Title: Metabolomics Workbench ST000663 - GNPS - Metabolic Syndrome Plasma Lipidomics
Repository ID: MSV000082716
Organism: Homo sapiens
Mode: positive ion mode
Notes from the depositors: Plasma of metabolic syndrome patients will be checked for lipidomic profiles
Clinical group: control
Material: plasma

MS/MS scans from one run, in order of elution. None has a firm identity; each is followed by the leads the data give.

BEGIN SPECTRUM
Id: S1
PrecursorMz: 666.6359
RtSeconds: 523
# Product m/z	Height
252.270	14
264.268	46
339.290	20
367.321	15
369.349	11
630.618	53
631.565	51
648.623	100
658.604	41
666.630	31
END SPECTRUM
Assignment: Ion formula probably C42H84NO4+. A better scan would help confirm this.

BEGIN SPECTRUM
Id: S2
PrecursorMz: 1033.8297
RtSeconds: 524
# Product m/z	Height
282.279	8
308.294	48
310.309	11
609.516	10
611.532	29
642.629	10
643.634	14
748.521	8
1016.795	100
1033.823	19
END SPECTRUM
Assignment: Ion formula probably C61H114N2O8P+.
Ranked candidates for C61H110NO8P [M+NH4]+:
14% CCC=CCC=CCC=CCC=CCC=CCCCCCCCCCCCCCCCCCCCCCC(=O)OCC(O)COP(=O)(O)OCCNC(=O)CCCCCCCCCC=CCCCCCC
12% CCCCC=CCCCCCCCCCCCCOCC(COP(=O)(O)OCCNC(=O)CCCCCCCCCC=CCCCCCC)OC(=O)CCCC=CCC=CCC=CCC=CCCCCC
74% none of these
Annotated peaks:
282.279 C18H36NO+
308.294 C20H38NO+
310.309 C20H40NO+
1033.823 C61H114N2O8P+ precursor

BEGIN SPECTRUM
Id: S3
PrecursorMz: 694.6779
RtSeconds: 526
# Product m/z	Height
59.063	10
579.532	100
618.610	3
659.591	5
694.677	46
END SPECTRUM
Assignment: Likely inorganic or metal-containing ion.

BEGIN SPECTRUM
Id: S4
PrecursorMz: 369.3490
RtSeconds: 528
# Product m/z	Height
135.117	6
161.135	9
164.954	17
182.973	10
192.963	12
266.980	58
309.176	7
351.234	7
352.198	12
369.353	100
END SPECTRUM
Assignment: Ion formula C27H45+; adduct and structure open. A better scan would help confirm this.

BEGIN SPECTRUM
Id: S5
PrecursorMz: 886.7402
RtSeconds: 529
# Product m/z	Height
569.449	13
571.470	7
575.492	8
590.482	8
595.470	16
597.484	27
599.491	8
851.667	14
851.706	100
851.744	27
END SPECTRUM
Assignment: Ion formula C55H100NO7+; adduct and structure open. A better scan would help confirm this.

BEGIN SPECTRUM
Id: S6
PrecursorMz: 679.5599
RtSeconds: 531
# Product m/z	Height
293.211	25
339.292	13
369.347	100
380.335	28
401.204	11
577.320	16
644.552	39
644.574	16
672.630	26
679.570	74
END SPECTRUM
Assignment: Ion formula probably C45H75O4+. A better scan would help confirm this.

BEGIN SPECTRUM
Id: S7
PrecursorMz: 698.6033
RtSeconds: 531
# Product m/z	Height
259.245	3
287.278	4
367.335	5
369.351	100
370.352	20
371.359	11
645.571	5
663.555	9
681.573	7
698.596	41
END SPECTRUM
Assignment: C45H80NO4+; most likely C45H76O4 as [M+NH4]+. No structure assigned. Class: Steroids and steroid derivatives.
Annotated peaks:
367.335 C27H43+
369.351 C27H45+

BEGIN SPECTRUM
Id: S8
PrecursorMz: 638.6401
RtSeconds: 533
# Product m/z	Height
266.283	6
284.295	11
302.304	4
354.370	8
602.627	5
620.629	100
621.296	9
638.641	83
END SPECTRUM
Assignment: Ion formula C41H84NO3+; adduct and structure open. A better scan would help confirm this.

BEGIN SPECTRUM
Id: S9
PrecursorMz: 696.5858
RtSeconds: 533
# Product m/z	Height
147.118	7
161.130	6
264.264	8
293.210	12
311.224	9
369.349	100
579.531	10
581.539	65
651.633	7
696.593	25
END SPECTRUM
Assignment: Ion formula C45H78NO4+; adduct and structure open. A better scan would help confirm this.

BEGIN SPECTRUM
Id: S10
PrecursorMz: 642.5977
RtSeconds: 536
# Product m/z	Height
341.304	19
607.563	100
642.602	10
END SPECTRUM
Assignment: Ion formula probably C39H80NO5+.
Annotated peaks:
341.304 C21H41O3+
607.563 C39H75O4+
642.602 C39H80NO5+ precursor

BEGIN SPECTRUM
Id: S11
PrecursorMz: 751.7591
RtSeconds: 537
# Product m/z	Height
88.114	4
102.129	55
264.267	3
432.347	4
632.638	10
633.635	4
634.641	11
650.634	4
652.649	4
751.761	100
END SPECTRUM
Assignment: Small ions: 102.129 C6H16N+. Formula candidates: C48H99N2O3+ (score 0.14, explains 42%).

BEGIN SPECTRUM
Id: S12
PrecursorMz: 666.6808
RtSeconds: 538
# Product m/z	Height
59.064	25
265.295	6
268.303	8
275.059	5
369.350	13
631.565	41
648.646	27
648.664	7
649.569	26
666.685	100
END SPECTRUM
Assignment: Likely inorganic or metal-containing ion. A better scan would help confirm this.

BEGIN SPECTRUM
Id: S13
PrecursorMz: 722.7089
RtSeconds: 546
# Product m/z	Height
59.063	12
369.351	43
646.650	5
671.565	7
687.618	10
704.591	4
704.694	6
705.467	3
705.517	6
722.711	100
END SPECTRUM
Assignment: Formula candidates: C50H92NO+ (score 0.12, explains 29%).

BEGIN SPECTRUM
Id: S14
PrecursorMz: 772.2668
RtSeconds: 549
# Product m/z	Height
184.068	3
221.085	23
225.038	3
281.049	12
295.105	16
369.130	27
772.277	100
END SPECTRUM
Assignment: Likely siloxane background ion.

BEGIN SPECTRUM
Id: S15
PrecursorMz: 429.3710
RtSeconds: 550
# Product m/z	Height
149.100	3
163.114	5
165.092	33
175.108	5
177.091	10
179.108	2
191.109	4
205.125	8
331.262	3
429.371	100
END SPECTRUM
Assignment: Ion formula probably C29H49O2+. A better scan would help confirm this.
Annotated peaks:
165.092 C10H13O2+
177.091 C11H13O2+
179.108 C11H15O2+
331.262 C22H35O2+
429.371 C29H49O2+ precursor

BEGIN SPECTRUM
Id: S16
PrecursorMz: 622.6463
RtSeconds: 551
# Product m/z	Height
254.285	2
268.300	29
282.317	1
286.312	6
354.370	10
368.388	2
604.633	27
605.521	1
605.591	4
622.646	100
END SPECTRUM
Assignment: Ion formula probably C41H84NO2+. A better scan would help confirm this.

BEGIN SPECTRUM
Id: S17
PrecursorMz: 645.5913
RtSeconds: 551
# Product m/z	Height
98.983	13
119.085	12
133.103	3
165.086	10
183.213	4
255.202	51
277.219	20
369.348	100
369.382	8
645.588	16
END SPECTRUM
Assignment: Ion formula probably C39H82O4P+. A better scan would help confirm this.

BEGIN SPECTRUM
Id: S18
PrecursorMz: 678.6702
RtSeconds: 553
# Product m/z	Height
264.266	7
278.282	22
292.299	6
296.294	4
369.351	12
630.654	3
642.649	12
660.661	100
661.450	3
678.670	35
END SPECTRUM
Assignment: Ion formula probably C44H88NO3+. A better scan would help confirm this.

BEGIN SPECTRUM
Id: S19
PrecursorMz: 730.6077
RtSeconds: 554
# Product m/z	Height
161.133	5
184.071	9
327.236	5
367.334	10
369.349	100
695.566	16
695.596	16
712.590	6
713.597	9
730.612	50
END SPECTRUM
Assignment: Ion formula probably C49H80NO3+. A better scan would help confirm this.

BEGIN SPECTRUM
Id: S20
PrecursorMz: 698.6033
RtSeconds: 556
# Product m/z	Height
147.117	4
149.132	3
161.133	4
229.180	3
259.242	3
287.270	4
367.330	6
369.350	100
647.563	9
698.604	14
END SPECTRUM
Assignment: C45H80NO4+; most likely C45H76O4 as [M+NH4]+. No structure assigned. Class: Steroids and steroid derivatives.
Annotated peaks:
161.133 C12H17+
369.350 C27H45+
698.604 C45H80NO4+ precursor

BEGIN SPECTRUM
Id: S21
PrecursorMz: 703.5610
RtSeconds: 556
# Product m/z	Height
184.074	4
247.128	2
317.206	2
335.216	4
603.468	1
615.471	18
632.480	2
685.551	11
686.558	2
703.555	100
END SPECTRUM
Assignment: Formula candidates: C42H75N2O6+ (score 0.15, explains 90%).

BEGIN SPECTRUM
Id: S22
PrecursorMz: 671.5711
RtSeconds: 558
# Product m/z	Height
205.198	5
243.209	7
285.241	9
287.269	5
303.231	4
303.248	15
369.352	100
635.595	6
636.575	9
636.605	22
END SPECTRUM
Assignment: Tentatively the lipid CE 20:5 (C47H74O2, [M+H]+). A better scan would help confirm this.
Annotated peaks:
243.209 C18H27+
303.231 C20H31O2+
369.352 C27H45+

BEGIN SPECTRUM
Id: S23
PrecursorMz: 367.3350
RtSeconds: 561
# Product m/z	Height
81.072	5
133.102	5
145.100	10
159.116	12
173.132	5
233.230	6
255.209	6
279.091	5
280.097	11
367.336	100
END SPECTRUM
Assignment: Ion formula C27H43+; adduct and structure open.

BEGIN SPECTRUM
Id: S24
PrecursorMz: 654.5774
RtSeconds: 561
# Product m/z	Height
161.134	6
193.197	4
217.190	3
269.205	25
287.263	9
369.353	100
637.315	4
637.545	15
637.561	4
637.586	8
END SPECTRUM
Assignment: C43H76NO3+; most likely C43H72O3 as [M+NH4]+. No structure assigned. Class: Steroids and steroid derivatives. A better scan would help confirm this.
Annotated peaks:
369.353 C27H45+

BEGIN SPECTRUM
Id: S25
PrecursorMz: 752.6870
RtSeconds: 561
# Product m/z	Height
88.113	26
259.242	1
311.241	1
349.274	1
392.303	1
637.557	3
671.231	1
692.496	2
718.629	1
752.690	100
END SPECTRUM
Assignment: Formula candidates: C50H90NO3+ (score 0.76, explains 62%). Assuming C50H90NO3+: fragments: 637.557 C43H73O3+, 259.242 C19H31+.

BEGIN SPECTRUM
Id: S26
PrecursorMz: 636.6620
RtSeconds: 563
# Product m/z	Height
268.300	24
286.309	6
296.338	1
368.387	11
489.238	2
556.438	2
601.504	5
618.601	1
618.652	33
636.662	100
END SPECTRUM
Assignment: [M+H]+ of C42H85NO2; a weak lead is N-[(2S,3R)-3-hydroxyoctadecan-2-yl]tetracosanamide, CCCCCCCCCCCCCCCCCCCCCCCC(=O)NC(C)C(O)CCCCCCCCCCCCCCC or something close to it.
Ranked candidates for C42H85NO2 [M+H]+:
53% N-[(2S,3R)-3-hydroxyoctadecan-2-yl]tetracosanamide, CCCCCCCCCCCCCCCCCCCCCCCC(=O)NC(C)C(O)CCCCCCCCCCCCCCC
5% N-(1-hydroxyoctadecan-2-yl)tetracosanamide, CCCCCCCCCCCCCCCCCCCCCCCC(=O)NC(CO)CCCCCCCCCCCCCCCC
42% none of these
Annotated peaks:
268.300 C18H38N+
286.309 C18H40NO+
368.387 C24H50NO+
618.652 C42H84NO+
636.662 C42H86NO2+ precursor

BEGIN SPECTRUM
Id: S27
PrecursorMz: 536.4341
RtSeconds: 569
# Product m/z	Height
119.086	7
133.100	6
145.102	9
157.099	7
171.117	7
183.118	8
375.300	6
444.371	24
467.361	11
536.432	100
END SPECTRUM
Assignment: Small ions: 171.117 C13H15+, 145.102 C11H13+, 119.086 C9H11+.

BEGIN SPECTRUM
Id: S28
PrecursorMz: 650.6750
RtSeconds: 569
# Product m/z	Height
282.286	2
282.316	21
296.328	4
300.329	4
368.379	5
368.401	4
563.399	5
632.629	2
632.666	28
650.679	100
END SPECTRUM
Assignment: Ion formula probably C43H88NO2+. A better scan would help confirm this.
Annotated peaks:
282.316 C19H40N+
632.666 C43H86NO+
650.679 C43H88NO2+ precursor

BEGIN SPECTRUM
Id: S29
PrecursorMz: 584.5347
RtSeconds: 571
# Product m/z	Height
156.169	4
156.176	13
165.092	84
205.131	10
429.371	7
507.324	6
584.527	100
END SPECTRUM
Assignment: Formula candidates: C39H70NO2+ (score 0.49, explains 52%).

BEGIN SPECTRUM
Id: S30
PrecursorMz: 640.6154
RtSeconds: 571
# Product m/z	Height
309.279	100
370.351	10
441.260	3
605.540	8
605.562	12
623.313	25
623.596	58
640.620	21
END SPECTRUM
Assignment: Neutral losses: NH3 to 623.596. Formula candidates: C40H82NO4+ (score 0.12, explains 52%).

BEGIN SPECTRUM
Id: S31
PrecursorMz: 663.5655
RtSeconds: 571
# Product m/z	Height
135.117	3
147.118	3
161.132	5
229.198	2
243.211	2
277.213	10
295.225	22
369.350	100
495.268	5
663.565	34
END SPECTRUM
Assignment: C45H75O3+; most likely C45H74O3 as [M+H]+. No structure assigned.
Ranked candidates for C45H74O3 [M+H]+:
14% CCCCCc1oc(CCCCCCC(=O)OC2CCC3(C)C(=CCC4C3CCC3(C)C(C(C)CCCC(C)C)CCC43)C2)c(C)c1C
86% none of these
Annotated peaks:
161.132 C12H17+
295.225 C18H31O3+
369.350 C27H45+
663.565 C45H75O3+ precursor

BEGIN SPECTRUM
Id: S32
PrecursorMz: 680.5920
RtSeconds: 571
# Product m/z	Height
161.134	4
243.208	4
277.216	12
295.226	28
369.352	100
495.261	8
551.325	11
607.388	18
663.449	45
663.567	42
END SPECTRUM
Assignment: [M+NH4]+ of C45H74O3; a weak lead is CCCc1oc(CCCCCCCCC(=O)OC2CCC3(C)C(=CCC4C3CCC3(C)C(C(C)CCCC(C)C)CCC43)C2)c(C)c1C or something close to it. Class: Steroids and steroid derivatives.
Annotated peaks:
277.216 C18H29O2+
295.226 C18H31O3+
369.352 C27H45+
663.567 C45H75O3+

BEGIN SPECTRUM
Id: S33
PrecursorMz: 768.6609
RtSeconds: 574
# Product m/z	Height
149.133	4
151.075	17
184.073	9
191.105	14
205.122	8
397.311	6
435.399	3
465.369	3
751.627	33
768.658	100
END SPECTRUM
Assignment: Small ions: 149.133 C11H17+.

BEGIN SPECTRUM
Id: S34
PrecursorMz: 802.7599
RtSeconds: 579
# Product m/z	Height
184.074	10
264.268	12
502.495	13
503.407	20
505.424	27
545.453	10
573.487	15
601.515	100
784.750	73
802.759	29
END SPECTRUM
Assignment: Ion formula probably C52H100NO4+. A better scan would help confirm this.
